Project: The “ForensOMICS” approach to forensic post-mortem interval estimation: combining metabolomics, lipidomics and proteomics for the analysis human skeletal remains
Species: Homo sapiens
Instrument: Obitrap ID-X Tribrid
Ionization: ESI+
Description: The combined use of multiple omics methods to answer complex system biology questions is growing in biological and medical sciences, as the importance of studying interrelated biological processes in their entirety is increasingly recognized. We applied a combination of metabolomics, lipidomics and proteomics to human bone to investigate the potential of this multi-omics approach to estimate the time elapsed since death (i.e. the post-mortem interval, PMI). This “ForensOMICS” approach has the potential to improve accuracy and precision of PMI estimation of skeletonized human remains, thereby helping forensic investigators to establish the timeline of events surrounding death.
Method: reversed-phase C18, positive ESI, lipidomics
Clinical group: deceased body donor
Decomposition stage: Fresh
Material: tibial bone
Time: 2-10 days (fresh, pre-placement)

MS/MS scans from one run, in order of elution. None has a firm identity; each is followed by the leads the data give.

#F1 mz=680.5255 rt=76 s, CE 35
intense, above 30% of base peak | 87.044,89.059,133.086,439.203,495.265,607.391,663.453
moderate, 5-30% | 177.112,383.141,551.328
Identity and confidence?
Low-mass fragments fit 89.059 C4H9O2+, 87.044 C4H7O2+. The spectrum may be mixed.

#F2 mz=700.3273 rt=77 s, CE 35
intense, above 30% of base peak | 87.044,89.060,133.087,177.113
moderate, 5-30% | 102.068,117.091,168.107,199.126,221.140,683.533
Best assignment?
Low-mass fragments fit 117.091 C6H13O2+, 89.060 C4H9O2+, 87.044 C4H7O2+. The spectrum may be mixed.

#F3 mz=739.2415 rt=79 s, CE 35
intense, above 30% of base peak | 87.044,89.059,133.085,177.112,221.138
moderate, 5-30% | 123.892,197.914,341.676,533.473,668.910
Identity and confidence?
Ion formula probably C32H44NaO18+. Estimated probability 0.56.
Annotated peaks: 87.044 C4H7O2+; 89.059 C4H9O2+; 177.112 C8H17O4+; 221.138 C10H21O5+

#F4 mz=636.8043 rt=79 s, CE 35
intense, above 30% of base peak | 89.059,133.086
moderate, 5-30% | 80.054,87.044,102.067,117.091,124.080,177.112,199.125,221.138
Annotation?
Low-mass fragments fit 117.091 C6H13O2+, 89.059 C4H9O2+, 87.044 C4H7O2+.

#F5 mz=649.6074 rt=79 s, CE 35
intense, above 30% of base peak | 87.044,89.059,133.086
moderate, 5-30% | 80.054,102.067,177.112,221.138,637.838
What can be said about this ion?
Low-mass fragments fit 89.059 C4H9O2+, 87.044 C4H7O2+.

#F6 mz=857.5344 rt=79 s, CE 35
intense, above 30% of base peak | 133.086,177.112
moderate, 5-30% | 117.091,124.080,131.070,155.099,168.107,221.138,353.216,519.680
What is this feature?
Low-mass fragments fit 131.070 C6H11O3+, 117.091 C6H13O2+.

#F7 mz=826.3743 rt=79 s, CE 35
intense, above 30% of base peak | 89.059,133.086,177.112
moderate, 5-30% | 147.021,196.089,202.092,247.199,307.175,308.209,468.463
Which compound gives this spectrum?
Low-mass fragments fit 89.059 C4H9O2+.

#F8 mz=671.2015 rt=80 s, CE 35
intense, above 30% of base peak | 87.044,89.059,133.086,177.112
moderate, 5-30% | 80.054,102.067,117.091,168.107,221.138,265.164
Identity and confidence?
Low-mass fragments fit 117.091 C6H13O2+, 89.059 C4H9O2+, 87.044 C4H7O2+.

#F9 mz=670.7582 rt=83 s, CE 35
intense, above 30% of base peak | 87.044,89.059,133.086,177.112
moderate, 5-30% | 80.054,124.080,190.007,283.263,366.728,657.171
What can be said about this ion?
Low-mass fragments fit 89.059 C4H9O2+, 87.044 C4H7O2+. The spectrum may be mixed.

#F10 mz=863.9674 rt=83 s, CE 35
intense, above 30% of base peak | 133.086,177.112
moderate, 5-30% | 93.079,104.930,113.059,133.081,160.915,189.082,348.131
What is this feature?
Low-mass fragments fit 113.059 C6H9O2+.

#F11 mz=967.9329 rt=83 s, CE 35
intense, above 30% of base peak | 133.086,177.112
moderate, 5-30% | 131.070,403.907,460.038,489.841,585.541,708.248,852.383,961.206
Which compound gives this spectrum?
Low-mass fragments fit 131.070 C6H11O3+.

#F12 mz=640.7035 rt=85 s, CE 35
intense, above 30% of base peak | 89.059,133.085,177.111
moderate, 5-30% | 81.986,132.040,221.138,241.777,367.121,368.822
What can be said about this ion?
Low-mass fragments fit 89.059 C4H9O2+.

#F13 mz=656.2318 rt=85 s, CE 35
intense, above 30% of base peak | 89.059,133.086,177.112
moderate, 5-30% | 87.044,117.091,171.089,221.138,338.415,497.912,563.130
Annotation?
Low-mass fragments fit 117.091 C6H13O2+, 89.059 C4H9O2+, 87.044 C4H7O2+.

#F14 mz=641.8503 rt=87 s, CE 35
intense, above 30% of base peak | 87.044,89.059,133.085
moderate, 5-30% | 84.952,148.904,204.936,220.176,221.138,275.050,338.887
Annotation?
Low-mass fragments fit 89.059 C4H9O2+, 87.044 C4H7O2+.

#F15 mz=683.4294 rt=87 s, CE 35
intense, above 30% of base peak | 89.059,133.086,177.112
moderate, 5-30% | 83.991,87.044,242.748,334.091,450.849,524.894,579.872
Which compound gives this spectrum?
Low-mass fragments fit 89.059 C4H9O2+, 87.044 C4H7O2+.
